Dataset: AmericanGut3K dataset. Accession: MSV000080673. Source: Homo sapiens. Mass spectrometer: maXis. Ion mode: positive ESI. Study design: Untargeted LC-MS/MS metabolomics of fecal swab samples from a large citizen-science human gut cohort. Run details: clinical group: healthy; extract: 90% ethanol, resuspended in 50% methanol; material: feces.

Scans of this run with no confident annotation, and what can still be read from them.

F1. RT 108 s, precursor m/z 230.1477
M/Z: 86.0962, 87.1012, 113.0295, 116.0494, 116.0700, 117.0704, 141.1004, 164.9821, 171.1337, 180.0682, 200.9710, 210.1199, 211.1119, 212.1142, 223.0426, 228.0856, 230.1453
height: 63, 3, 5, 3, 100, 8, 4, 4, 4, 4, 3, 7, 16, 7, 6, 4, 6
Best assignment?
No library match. Formula: undetermined. By mass alone: 116.0700 C5H10NO2+, 86.0962 C5H12N+.

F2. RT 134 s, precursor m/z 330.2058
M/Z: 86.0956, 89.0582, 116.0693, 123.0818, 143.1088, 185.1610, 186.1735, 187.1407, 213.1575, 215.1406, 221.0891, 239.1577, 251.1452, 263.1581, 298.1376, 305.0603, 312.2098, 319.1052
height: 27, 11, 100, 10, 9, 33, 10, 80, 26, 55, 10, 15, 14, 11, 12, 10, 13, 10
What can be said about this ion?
Best ion formula, uncertain: C20H28NO3+. Some main peaks are unassigned, so the spectrum may be mixed.

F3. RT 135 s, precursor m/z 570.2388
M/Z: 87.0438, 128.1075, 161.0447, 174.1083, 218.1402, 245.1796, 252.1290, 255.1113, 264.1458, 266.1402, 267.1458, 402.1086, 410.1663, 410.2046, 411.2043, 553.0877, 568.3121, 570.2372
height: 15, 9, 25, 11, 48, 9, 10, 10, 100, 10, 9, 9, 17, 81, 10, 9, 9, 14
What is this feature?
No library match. Formula: undetermined. By mass alone: 161.0447 C7H5N4O+, 87.0438 C4H7O2+.
